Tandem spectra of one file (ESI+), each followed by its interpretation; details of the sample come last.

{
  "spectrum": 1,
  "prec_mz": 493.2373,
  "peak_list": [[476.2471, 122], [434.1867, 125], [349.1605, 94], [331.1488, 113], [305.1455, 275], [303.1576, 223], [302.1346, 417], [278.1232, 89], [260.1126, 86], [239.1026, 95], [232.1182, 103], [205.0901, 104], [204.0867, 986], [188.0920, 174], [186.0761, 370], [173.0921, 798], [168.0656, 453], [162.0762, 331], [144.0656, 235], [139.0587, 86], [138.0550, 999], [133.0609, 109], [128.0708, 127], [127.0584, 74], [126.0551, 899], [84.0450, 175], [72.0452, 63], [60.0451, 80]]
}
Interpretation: By mass alone: 173.0921 C7H13N2O3+, 168.0656 C8H10NO3+, 144.0656 C6H10NO3+, 138.0550 C7H8NO2+, 126.0551 C6H8NO2+. Retention 327 s.

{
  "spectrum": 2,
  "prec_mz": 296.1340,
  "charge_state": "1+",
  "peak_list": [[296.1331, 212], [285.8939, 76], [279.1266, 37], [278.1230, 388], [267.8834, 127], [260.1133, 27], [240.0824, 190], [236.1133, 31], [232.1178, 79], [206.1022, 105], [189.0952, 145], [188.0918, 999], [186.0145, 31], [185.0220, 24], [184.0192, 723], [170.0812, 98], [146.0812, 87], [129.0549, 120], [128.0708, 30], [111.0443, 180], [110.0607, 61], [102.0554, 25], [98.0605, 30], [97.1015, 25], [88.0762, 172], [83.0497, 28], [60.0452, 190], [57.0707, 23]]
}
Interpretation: Fragment formulas: 278.1230 C11H20NO7+, 188.0918 C8H14NO4+, 129.0549 C6H9O3+, 111.0443 C6H7O2+, 88.0762 C4H10NO+, 60.0452 C2H6NO+. Best ion formula, uncertain: C11H22NO8+. Estimated probability 0.73. Retention 371 s.

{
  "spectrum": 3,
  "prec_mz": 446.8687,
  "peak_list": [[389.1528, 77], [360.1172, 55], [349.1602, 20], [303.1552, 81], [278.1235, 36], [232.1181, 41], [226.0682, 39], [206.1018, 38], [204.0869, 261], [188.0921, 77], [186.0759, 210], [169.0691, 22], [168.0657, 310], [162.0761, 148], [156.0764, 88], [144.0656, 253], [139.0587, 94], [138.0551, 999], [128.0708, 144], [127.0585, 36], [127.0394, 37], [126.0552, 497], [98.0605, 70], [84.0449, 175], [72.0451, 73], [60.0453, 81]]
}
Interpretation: By mass alone: 168.0657 C8H10NO3+, 144.0656 C6H10NO3+, 138.0551 C7H8NO2+, 126.0552 C6H8NO2+, 84.0449 C4H6NO+. Retention 362 s.

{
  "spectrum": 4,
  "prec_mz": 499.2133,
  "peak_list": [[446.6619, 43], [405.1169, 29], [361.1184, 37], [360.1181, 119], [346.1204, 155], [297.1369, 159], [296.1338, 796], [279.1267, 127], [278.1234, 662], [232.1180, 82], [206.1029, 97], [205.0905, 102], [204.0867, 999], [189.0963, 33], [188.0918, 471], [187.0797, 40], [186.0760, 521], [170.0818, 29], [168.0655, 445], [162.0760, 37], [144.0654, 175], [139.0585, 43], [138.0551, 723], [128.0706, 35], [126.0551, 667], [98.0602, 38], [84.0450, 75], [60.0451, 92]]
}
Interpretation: By mass alone: 144.0654 C6H10NO3+, 138.0551 C7H8NO2+, 126.0551 C6H8NO2+, 84.0450 C4H6NO+, 60.0451 C2H6NO+. Retention 371 s.

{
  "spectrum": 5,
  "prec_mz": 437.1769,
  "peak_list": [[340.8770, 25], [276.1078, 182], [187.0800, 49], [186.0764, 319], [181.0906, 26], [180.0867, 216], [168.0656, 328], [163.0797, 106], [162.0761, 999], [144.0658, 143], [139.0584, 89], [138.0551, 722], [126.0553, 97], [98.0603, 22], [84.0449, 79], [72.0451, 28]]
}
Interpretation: By mass alone: 144.0658 C6H10NO3+, 138.0551 C7H8NO2+, 126.0553 C6H8NO2+, 84.0449 C4H6NO+. Retention 375 s.

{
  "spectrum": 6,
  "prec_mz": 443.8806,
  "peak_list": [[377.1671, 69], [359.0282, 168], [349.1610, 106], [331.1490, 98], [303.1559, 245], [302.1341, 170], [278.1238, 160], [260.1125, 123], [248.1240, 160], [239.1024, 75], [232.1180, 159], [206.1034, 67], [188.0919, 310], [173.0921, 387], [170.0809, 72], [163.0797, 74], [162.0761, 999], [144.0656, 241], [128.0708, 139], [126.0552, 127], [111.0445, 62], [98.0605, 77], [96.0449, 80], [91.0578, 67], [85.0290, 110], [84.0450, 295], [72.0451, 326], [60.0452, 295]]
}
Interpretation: By mass alone: 173.0921 C7H13N2O3+, 144.0656 C6H10NO3+, 84.0450 C4H6NO+, 72.0451 C3H6NO+, 60.0452 C2H6NO+. Retention 328 s.

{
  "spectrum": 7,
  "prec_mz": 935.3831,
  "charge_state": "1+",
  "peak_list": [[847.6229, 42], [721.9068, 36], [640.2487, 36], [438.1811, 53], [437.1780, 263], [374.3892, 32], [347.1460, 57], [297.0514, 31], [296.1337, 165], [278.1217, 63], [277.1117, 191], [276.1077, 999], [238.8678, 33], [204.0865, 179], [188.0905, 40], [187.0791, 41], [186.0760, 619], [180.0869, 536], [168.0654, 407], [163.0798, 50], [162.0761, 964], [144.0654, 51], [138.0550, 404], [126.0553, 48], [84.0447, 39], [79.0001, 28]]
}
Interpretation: By mass alone: 144.0654 C6H10NO3+, 138.0550 C7H8NO2+. Retention 374 s.

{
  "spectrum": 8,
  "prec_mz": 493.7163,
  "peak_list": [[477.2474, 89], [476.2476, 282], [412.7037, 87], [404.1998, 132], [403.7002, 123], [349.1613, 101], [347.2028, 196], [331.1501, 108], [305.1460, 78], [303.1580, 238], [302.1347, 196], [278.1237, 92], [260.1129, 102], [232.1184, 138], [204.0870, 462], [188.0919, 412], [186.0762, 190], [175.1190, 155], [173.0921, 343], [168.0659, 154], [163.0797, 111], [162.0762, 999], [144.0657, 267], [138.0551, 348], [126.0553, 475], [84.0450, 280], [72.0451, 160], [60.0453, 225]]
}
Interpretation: By mass alone: 173.0921 C7H13N2O3+, 144.0657 C6H10NO3+, 138.0551 C7H8NO2+, 126.0553 C6H8NO2+, 84.0450 C4H6NO+. Retention 335 s.

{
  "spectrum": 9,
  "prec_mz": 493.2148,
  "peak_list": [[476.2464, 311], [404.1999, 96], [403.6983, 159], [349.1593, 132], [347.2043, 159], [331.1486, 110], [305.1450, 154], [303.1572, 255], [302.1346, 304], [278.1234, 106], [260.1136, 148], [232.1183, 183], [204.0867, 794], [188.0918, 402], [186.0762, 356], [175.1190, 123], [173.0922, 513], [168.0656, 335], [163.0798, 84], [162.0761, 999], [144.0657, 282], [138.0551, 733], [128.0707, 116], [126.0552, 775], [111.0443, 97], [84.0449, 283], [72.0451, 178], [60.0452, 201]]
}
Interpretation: Candidate ion formulas, none certain: C17H34N4NaO11+ (score 0.11, explains 92%). By mass alone: 173.0922 C7H13N2O3+, 144.0657 C6H10NO3+, 138.0551 C7H8NO2+, 126.0552 C6H8NO2+, 84.0449 C4H6NO+. Retention 339 s.

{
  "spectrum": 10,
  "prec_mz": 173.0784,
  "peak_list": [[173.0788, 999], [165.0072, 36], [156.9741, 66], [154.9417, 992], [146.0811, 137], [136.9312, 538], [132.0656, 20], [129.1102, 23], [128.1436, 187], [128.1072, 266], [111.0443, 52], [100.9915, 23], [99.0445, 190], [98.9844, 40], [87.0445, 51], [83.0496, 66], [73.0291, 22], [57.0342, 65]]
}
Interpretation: By mass alone: 99.0445 C5H7O2+. Retention 348 s.

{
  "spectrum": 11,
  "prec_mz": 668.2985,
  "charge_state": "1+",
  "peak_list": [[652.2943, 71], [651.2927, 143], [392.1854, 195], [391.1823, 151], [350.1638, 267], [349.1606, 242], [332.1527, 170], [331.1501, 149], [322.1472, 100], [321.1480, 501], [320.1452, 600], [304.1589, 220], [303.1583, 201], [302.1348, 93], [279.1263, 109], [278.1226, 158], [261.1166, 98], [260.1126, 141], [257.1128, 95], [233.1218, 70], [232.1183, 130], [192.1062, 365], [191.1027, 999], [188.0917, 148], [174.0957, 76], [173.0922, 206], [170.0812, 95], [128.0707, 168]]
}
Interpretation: By mass alone: 173.0922 C7H13N2O3+, 128.0707 C6H10NO2+. Retention 359 s.

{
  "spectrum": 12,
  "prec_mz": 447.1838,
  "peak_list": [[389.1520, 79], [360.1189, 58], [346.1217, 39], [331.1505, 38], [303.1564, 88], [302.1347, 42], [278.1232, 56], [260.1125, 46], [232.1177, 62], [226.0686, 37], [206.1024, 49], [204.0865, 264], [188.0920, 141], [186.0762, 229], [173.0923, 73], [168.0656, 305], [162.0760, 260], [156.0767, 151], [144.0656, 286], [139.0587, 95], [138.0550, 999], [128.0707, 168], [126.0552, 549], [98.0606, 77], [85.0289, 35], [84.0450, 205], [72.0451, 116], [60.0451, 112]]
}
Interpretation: By mass alone: 144.0656 C6H10NO3+, 138.0550 C7H8NO2+, 128.0707 C6H10NO2+, 126.0552 C6H8NO2+, 84.0450 C4H6NO+. Retention 365 s.

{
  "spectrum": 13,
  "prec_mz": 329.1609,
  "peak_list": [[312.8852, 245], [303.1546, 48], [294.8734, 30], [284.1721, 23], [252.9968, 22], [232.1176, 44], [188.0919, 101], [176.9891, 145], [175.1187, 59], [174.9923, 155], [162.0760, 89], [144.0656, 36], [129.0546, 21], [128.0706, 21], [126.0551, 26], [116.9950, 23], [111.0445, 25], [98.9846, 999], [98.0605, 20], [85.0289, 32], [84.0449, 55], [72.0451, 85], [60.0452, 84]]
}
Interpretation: By mass alone: 84.0449 C4H6NO+, 72.0451 C3H6NO+, 60.0452 C2H6NO+. Retention 342 s.

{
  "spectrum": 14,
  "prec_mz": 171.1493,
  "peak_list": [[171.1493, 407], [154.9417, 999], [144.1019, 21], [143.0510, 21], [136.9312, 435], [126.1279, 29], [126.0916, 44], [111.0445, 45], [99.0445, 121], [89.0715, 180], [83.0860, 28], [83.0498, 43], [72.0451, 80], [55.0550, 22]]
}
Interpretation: By mass alone: 89.0715 C3H9N2O+, 72.0451 C3H6NO+. Retention 334 s.

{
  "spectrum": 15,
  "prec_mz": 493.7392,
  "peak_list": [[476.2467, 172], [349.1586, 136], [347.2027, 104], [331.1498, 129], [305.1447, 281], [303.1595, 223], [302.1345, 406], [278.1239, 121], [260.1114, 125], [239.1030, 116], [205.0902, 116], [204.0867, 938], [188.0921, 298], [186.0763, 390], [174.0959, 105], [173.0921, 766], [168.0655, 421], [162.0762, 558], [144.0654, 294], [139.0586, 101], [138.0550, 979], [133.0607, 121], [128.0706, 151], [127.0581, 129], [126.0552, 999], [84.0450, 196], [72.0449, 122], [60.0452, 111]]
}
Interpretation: By mass alone: 173.0921 C7H13N2O3+, 144.0654 C6H10NO3+, 138.0550 C7H8NO2+, 126.0552 C6H8NO2+, 84.0450 C4H6NO+. Retention 328 s.

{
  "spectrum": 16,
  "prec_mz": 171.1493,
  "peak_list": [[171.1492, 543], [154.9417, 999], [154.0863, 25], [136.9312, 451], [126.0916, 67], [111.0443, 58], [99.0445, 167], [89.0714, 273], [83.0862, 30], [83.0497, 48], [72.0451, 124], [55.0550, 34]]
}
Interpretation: By mass alone: 126.0916 C7H12NO+, 89.0714 C3H9N2O+, 72.0451 C3H6NO+. Retention 383 s.

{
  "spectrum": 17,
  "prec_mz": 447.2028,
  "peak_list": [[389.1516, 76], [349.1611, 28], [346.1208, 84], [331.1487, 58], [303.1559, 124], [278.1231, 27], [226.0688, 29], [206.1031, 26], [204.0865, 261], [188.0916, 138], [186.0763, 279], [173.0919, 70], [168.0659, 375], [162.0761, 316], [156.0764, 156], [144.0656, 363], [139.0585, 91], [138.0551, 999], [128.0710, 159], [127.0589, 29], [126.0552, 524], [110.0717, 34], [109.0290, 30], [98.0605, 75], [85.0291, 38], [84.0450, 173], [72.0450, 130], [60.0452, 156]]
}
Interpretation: Candidate ion formulas, none certain: C20H27N6O6+ (score 0.10, explains 89%). By mass alone: 168.0659 C8H10NO3+, 144.0656 C6H10NO3+, 138.0551 C7H8NO2+, 126.0552 C6H8NO2+, 84.0450 C4H6NO+. Retention 365 s.

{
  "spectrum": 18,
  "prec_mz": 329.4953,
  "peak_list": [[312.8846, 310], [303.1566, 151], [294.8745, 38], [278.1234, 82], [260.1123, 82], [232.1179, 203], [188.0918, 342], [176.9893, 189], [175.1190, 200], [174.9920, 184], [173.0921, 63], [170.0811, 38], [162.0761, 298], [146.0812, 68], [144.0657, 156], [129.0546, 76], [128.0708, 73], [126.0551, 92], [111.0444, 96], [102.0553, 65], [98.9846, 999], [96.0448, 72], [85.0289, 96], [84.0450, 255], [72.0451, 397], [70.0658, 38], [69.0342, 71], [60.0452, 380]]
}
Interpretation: By mass alone: 126.0551 C6H8NO2+, 111.0444 C6H7O2+, 85.0289 C4H5O2+, 84.0450 C4H6NO+, 72.0451 C3H6NO+. Retention 327 s.

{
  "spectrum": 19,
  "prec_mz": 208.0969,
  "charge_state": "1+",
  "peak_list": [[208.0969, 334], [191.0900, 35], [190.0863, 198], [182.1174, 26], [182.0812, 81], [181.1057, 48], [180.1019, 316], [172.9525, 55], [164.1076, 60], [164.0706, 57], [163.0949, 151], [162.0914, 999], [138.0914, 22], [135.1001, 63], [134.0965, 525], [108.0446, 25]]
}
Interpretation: Assigned ions: 162.0914 C10H12NO+, 134.0965 C9H12N+. Likely formula C11H13NO3 ([M+H]+, ion C11H14NO3+). Estimated probability 0.77. Retention 354 s.

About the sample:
Source: Clostridium difficile
Mass spectrometer: UHPLC dionex 3000- qExactive Focus
Run details: time: 6 h exponential growth; material: peptidoglycan muropeptides from vegetative cells; strain: 630Δerm; medium: sporulation medium
Data set: 2020 LCMS CdifficilePGs deacetylation
